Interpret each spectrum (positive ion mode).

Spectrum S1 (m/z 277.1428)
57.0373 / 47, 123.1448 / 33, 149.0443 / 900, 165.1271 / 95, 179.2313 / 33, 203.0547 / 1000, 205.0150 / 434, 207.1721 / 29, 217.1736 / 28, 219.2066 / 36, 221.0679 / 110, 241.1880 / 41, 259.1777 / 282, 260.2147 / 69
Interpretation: The ion is C16H21O4+. This scan alone may not settle the call. Some main peaks are unassigned, so the spectrum may be mixed. Eluted at 3.9 min.

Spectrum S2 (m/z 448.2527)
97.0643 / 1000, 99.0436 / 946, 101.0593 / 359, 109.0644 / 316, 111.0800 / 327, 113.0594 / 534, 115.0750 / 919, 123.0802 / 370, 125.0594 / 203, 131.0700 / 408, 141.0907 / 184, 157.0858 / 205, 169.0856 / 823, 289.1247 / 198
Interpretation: Tentative composition C21H38NO9+. (p = 0.59). Eluted at 3.7 min.
Peak assignments: m/z 97.0643 C6H9O+; m/z 99.0436 C5H7O2+; m/z 101.0593 C5H9O2+; m/z 109.0644 C7H9O+; m/z 111.0800 C7H11O+; m/z 113.0594 C6H9O2+; m/z 115.0750 C6H11O2+; m/z 123.0802 C8H11O+; m/z 125.0594 C7H9O2+; m/z 131.0700 C6H11O3+; m/z 141.0907 C8H13O2+; m/z 157.0858 C8H13O3+; m/z 169.0856 C9H13O3+

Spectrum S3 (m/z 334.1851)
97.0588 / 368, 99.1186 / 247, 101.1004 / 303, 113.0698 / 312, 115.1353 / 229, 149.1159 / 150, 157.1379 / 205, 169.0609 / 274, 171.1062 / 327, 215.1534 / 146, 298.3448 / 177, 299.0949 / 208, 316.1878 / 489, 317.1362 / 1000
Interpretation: The ion is C15H28NO7+. This scan alone may not settle the call. Some main peaks are unassigned, so the spectrum may be mixed. Eluted at 3.7 min.

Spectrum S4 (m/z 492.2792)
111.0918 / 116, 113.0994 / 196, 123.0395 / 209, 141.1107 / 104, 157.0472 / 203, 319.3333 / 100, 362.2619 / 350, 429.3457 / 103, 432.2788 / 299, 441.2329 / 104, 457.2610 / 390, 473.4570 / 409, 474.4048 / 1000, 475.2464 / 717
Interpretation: Tentative composition C23H42NO10+. This scan alone may not settle the call. Eluted at 3.9 min.

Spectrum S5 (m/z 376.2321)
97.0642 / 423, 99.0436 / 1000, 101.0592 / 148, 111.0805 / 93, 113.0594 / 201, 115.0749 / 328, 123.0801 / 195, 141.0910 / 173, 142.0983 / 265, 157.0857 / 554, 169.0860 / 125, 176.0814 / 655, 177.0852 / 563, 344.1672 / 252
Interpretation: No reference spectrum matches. No formula scored well. By mass alone: 169.0860 C9H13O3+, 157.0857 C8H13O3+, 141.0910 C8H13O2+, 123.0801 C8H11O+, 115.0749 C6H11O2+, 113.0594 C6H9O2+, 111.0805 C7H11O+, 101.0592 C5H9O2+, 99.0436 C5H7O2+. Eluted at 3.8 min.

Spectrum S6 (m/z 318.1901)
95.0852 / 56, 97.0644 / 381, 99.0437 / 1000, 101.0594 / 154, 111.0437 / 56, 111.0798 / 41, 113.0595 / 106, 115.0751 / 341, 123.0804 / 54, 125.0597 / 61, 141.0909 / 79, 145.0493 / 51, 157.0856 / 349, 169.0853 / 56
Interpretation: C15H28NO6+; most likely C15H24O6 as [M+NH4]+. No structure assigned. (p = 0.87). Eluted at 3.8 min.
Ranked candidates for C15H24O6 [M+NH4]+: 11% CC=COC1C(C2COC(C)(C)O2)OC2OC(C)(C)OC21; 89% not listed
Peak assignments: m/z 95.0852 C7H11+; m/z 97.0644 C6H9O+; m/z 99.0437 C5H7O2+; m/z 101.0594 C5H9O2+; m/z 111.0437 C6H7O2+; m/z 111.0798 C7H11O+; m/z 113.0595 C6H9O2+; m/z 115.0751 C6H11O2+; m/z 123.0804 C8H11O+ (loss of C7H17NO5); m/z 125.0597 C7H9O2+ (loss of C8H19NO4); m/z 141.0909 C8H13O2+ (loss of C7H15NO4); m/z 145.0493 C6H9O4+ (loss of C9H19NO2); m/z 157.0856 C8H13O3+ (loss of C7H15NO3); m/z 169.0853 C9H13O3+ (loss of C6H15NO3)

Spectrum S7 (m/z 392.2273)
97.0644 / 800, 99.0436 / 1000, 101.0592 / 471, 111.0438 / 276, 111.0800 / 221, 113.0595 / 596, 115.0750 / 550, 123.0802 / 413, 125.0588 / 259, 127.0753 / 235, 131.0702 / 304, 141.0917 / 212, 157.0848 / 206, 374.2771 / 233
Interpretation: Tentative composition C18H34NO8+. (p = 0.64). Eluted at 3.9 min.
Peak assignments: m/z 97.0644 C6H9O+; m/z 99.0436 C5H7O2+; m/z 101.0592 C5H9O2+; m/z 111.0438 C6H7O2+; m/z 111.0800 C7H11O+; m/z 113.0595 C6H9O2+; m/z 115.0750 C6H11O2+; m/z 123.0802 C8H11O+; m/z 125.0588 C7H9O2+; m/z 127.0753 C7H11O2+; m/z 131.0702 C6H11O3+; m/z 157.0848 C8H13O3+

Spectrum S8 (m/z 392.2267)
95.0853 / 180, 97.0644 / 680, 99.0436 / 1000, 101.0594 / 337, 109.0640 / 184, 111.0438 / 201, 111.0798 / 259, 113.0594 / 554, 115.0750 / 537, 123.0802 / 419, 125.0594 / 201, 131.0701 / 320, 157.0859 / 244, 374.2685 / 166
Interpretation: Tentative composition C18H34NO8+. (p = 0.64). Eluted at 3.7 min.
Peak assignments: m/z 95.0853 C7H11+; m/z 97.0644 C6H9O+; m/z 99.0436 C5H7O2+; m/z 101.0594 C5H9O2+; m/z 109.0640 C7H9O+; m/z 111.0438 C6H7O2+; m/z 111.0798 C7H11O+; m/z 113.0594 C6H9O2+; m/z 115.0750 C6H11O2+; m/z 123.0802 C8H11O+; m/z 125.0594 C7H9O2+; m/z 131.0701 C6H11O3+; m/z 157.0859 C8H13O3+

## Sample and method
Mass spectrometer: LTQ Velos ETD
Method: LC-MS/MS lipidomics positive mode
Run type: pooled QC
Dataset: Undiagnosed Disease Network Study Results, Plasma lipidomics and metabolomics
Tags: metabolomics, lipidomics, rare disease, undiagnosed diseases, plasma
